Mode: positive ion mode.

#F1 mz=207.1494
190.124/100 (C12H16NO+)
105.070/53 (C8H9+)
191.124/23
106.073/18
103.053/9
160.076/5
Result: [M+H]+ of C12H18N2O; best candidate, uncertain: 4-amino-N-(2-phenylethyl)butanamide, NCCCC(=O)NCCc1ccccc1. Estimated probability 0.68. tR 1.6 min.
Ranked candidates for C12H18N2O [M+H]+: 68% 4-amino-N-(2-phenylethyl)butanamide, NCCCC(=O)NCCc1ccccc1; 32% none of these

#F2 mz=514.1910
242.018/100
244.016/93
383.095/54 (C17H24BrN2O3+)
272.012/48 (C7H15BrNO5+)
270.012/47 (C11H13BrNO2+)
385.094/46
300.004/44
298.008/34 (C12H13BrNO3+)
214.988/30
212.990/26 (C9H10BrO+)
401.111/24 (C22H26BrO2+)
163.100/21
403.103/21 (C20H24BrN2O2+)
191.094/15 (C11H13NO2+•)
349.184/11
271.017/11
148.074/10
299.008/10
Result: C23H37BrN3O5+; most likely C23H36BrN3O5 as [M+H]+. No structure assigned. Estimated probability 0.79. tR 2.9 min.

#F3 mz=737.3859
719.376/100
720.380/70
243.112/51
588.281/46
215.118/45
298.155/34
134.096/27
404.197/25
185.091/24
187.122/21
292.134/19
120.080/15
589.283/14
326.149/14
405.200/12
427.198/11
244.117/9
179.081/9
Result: Neutral losses: H2O to 719.376. Ranked ion formulas (unconfirmed): C37H57N2O13+, score 0.61. If right, neutral C37H56N2O13, [M+H]+. Under C37H57N2O13+: fragment formulas: 719.376 C37H55N2O12+, 588.281 C31H42NO10+, 427.198 C21H31O9+, 292.134 C19H18NO2+, 243.112 C14H15N2O2+, 215.118 C13H15N2O+, 187.122 C12H15N2+, 185.091 C8H13N2O3+, 179.081 C9H11N2O2+, 134.096 C9H12N+, 120.080 C8H10N+. tR 3.0 min.

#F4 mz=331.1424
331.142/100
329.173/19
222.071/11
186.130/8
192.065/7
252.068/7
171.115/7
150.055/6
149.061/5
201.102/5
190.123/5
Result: Ion formula C19H20N2NaO2+; adduct and structure open. Another ion of the same compound would help confirm this. tR 3.0 min.

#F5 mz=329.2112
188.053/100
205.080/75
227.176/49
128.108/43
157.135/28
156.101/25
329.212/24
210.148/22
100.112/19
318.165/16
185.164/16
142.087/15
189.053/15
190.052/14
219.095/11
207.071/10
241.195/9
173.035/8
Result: Tentative composition C21H29O3+. The call may need more than this one scan. Much of the strong signal is not assigned to this ion. tR 3.1 min.

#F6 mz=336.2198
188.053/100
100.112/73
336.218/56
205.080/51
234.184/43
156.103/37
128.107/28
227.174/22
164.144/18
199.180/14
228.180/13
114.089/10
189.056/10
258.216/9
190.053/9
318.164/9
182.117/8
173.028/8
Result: Fragments with one fitting formula: 164.144 C11H18N+, 156.103 C8H14NO2+, 100.112 C6H14N+. tR 3.1 min.

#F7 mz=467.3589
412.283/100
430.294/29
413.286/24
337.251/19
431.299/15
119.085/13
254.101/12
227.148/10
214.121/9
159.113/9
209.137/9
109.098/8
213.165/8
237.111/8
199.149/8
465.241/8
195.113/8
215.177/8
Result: Unknown. tR 3.2 min.

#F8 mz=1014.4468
803.394/100
382.197/98
404.195/80
188.128/77 (C9H18NO3+)
243.112/66
216.124/65
934.487/48 (C48H68N7O12+)
804.396/45
535.290/38
298.155/33
134.095/33 (C9H12N+)
326.149/30
292.132/30
487.236/27
642.308/26
935.492/25
215.119/24 (C13H15N2O+)
383.198/22
Result: C48H68N7O15S+; most likely C48H67N7O15S as [M+H]+. No structure assigned. Estimated probability 0.84. tR 3.2 min.

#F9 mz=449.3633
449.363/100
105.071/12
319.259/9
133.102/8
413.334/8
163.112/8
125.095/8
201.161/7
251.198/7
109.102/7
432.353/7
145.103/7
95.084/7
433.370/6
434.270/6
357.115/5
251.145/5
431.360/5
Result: Tentative composition C28H49O4+. tR 3.5 min.

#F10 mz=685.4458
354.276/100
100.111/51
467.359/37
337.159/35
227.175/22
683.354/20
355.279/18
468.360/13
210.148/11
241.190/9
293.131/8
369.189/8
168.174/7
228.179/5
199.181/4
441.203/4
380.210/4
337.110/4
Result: Fragments with one fitting formula: 168.174 C11H22N+, 100.111 C6H14N+. tR 3.6 min.

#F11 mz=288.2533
288.252/100 (C16H34NO3+ precursor)
106.086/47 (C4H12NO2+)
227.202/27
270.241/9 (C16H32NO2+)
210.185/7 (C13H24NO+)
169.118/6
226.217/6 (C14H28NO+)
183.171/5
208.058/4
Result: Likely Lauryl diethanolamide, CCCCCCCCCCCC(=O)N(CCO)CCO or a close isomer (C16H33NO3, [M+H]+). Class: Fatty Acyls. Estimated probability 0.84. tR 3.8 min.
Ranked candidates for C16H33NO3 [M+H]+: 84% Lauryl diethanolamide, CCCCCCCCCCCC(=O)N(CCO)CCO; 16% none of these

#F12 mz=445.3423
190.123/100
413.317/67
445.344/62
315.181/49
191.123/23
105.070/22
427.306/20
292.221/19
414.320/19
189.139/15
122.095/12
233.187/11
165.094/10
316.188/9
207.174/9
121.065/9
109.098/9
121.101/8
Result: Neutral losses: CH4O to 413.317. Fragments with one fitting formula: 121.101 C9H13+, 105.070 C8H9+. tR 5.7 min.

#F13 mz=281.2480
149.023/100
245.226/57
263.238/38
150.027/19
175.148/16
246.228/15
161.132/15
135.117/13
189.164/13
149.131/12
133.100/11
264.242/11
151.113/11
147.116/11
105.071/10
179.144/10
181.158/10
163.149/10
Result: Ion formula C18H33O2+; adduct and structure open. Much of the strong signal is not assigned to this ion. tR 6.1 min.

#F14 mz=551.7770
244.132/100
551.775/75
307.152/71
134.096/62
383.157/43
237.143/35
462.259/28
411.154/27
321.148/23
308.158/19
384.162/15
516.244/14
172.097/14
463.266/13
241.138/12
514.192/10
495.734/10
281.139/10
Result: Fragments with one fitting formula: 172.097 C8H14NO3+, 134.096 C9H12N+. tR 6.1 min.

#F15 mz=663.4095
149.059/100 (C9H9O2+)
105.035/11
277.217/10 (C18H29O2+)
150.063/8
193.084/7
337.100/5
326.176/5
147.080/5 (C10H11O+)
Result: [M+H]+ of C37H58O10; best candidate, uncertain: CCCCCCCCc1ccc(OCCOCCOCCOCCOCCOCCOCCOCCOC(=O)c2ccccc2)cc1. Estimated probability 0.50. tR 8.0 min.
Ranked candidates for C37H58O10 [M+H]+: 50% CCCCCCCCc1ccc(OCCOCCOCCOCCOCCOCCOCCOCCOC(=O)c2ccccc2)cc1; 3% CC(C)(C)CC(C)(C)c1ccc(OCCOCCOCCOCCOCCOCCOCCOCCOC(=O)c2ccccc2)cc1 (in silico); 47% none of these

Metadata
Source: Cyanobacteria
Mass spectrometer: maXis
Study design: A library of fractions from cyanobacterial collections was profiled by LC-MS/MS for natural product discovery on plates 32, 33 and 34. Runs are fractions of different collections plus solvent blanks; no experimental groups are compared.
Data set: Cyanobacteria Plate 32 33 34
